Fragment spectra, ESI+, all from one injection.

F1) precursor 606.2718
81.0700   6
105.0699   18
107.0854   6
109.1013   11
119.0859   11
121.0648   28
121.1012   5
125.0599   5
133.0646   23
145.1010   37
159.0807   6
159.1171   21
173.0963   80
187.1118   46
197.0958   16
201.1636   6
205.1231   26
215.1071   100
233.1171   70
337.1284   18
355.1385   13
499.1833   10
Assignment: By mass alone: 159.1171 C12H15+, 145.1010 C11H13+, 125.0599 C7H9O2+, 121.1012 C9H13+, 121.0648 C8H9O+, 119.0859 C9H11+, 109.1013 C8H13+, 107.0854 C8H11+, 105.0699 C8H9+, 81.0700 C6H9+. Tentative formulas, best first: C34H40NO9+ (100% of fragment height). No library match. It comes off at 199 s.

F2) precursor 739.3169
93.0699   8 <C7H9+>
97.0649   7 <C6H9O+>
105.0699   25 <C8H9+>
107.0491   6 <C7H7O+>
121.0648   37 <C8H9O+>
125.0597   8 <C7H9O2+>
131.0856   6 <C10H11+>
133.0648   23 <C9H9O+>
143.0703   6 <C7H11O3+>
145.0648   6 <C10H9O+>
145.1012   45 <C11H13+>
158.0726   6
159.0807   11 <C11H11O+>
159.1170   21 <C12H15+>
169.1013   10 <C13H13+>
173.0962   100 <C12H13O+>
187.1118   64 <C13H15O+>
197.0961   20 <C14H13O+>
205.1225   33 <C13H17O2+>
215.1069   98 <C14H15O2+>
223.1330   10 <C13H19O3+>
233.1174   57 <C14H17O3+>
Assignment: Best ion formula, uncertain: C36H51O16+. Another ion of the same compound would help confirm this. It comes off at 200 s.

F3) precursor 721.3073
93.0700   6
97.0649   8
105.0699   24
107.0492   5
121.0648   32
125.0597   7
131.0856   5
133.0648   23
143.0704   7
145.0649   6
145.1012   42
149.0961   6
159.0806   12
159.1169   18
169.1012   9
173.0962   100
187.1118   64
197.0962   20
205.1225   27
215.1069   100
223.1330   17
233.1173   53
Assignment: Tentative formulas, best first: C36H49O15+ (100% of fragment height). The first would be C36H48O15 as [M+H]+. Assuming C36H49O15+: fragments: 233.1173 C14H17O3+, 223.1330 C13H19O3+, 215.1069 C14H15O2+, 205.1225 C13H17O2+, 197.0962 C14H13O+, 187.1118 C13H15O+, 173.0962 C12H13O+, 169.1012 C13H13+, 159.1169 C12H15+, 159.0806 C11H11O+, 149.0961 C10H13O+, 145.1012 C11H13+, 145.0649 C10H9O+, 143.0704 C7H11O3+, 133.0648 C9H9O+, 131.0856 C10H11+, 125.0597 C7H9O2+, 121.0648 C8H9O+, 107.0492 C7H7O+, 105.0699 C8H9+, 97.0649 C6H9O+, 93.0700 C7H9+. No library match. It comes off at 201 s.

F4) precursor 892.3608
105.0700   29 <C8H9+>
121.0650   17 <C8H9O+>
131.0490   20 <C9H7O+>
133.0650   24 <C9H9O+>
137.0598   35 <C8H9O2+>
145.1012   44 <C11H13+>
159.1167   18 <C12H15+>
161.0600   16 <C10H9O2+>
173.0963   66 <C12H13O+>
175.0757   20 <C11H11O2+>
187.0757   22 <C12H11O2+>
187.1119   38 <C13H15O+>
189.0910   12 <C12H13O2+>
197.0965   14 <C14H13O+>
205.1227   49 <C13H17O2+>
215.1070   100 <C14H15O2+>
217.0860   12 <C13H13O3+>
233.1173   54 <C14H17O3+>
291.1016   12 <C19H15O3+>
311.1261   18
323.1274   13 <C20H19O4+>
341.1387   29 <C20H21O5+>
Assignment: Best ion formula, uncertain: C43H58NO19+. A better scan would help confirm this. It comes off at 201 s.

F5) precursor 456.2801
85.0286   100 <C4H5O2+>
87.0442   31 <C4H7O2+>
97.0285   79 <C5H5O2+>
107.0702   5 <C4H11O3+>
109.0286   12 <C6H5O2+>
115.0391   76 <C5H7O3+>
127.0389   47 <C6H7O3+>
133.0496   53 <C5H9O4+>
145.0495   58 <C6H9O4+>
150.0763   11 <C5H12NO4+>
163.0600   4 <C6H11O5+>
191.1638   9 <C10H23O3+>
241.0710   5 <C11H13O6+>
Assignment: [M+NH4]+ of C20H38O10; a weak lead is CCCCCCCCOC1OC(COC2OC(C)C(O)C(O)C2O)C(O)C(O)C1O or something close to it. Likely class: Fatty Acyls. It comes off at 203 s.

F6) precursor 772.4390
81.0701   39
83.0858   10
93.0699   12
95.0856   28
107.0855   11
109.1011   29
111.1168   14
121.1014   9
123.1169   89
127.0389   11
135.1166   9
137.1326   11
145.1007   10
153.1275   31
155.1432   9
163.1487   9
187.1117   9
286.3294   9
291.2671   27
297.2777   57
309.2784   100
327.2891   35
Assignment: By mass alone: 163.1487 C12H19+, 155.1432 C10H19O+, 153.1275 C10H17O+, 145.1007 C11H13+, 137.1326 C10H17+, 135.1166 C10H15+, 123.1169 C9H15+, 121.1014 C9H13+, 111.1168 C8H15+, 109.1011 C8H13+, 107.0855 C8H11+, 95.0856 C7H11+, 93.0699 C7H9+, 83.0858 C6H11+, 81.0701 C6H9+. No confident formula. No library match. It comes off at 203 s.

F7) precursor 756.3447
93.0700   5 <C7H9+>
105.0700   15 <C8H9+>
107.0492   5 <C7H7O+>
121.0648   28 <C8H9O+>
125.0598   7 <C7H9O2+>
133.0650   19 <C9H9O+>
143.0706   7 <C7H11O3+>
145.1013   30 <C11H13+>
159.0807   8 <C11H11O+>
159.1170   14 <C12H15+>
169.1013   7 <C13H13+>
173.0963   76 <C12H13O+>
184.0737   8
187.1118   51 <C13H15O+>
197.0959   16 <C14H13O+>
205.1226   36 <C13H17O2+>
215.1070   100 <C14H15O2+>
223.1330   14 <C13H19O3+>
233.1174   69 <C14H17O3+>
337.1284   15 <C17H21O7+>
355.1393   10 <C17H23O8+>
499.1804   7 <C23H31O12+>
Assignment: Best ion formula, uncertain: C36H54NO16+. It comes off at 204 s.

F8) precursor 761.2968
133.8470   3
148.0271   3
291.1215   5 <C14H20NaO5+>
335.3083   4
348.6740   3
407.1667   3 <C19H28NaO8+>
520.0322   4
542.7244   4
543.2168   6
557.2368   5
558.2396   7
592.3552   3
613.2977   42 <C32H46NaO10+>
657.2918   27
717.3088   35 <C35H50NaO14+>
761.2988   100 <C36H50NaO16+ precursor>
Assignment: C36H50NaO16+; most likely C36H50O16 as [M+Na]+. No structure assigned. It comes off at 204 s.

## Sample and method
Sample origin: Cucumis melo
Instrument: Q Exactive
Treatment: Bacillus FZB42
Material: leaf 4
Project: bacterized plants
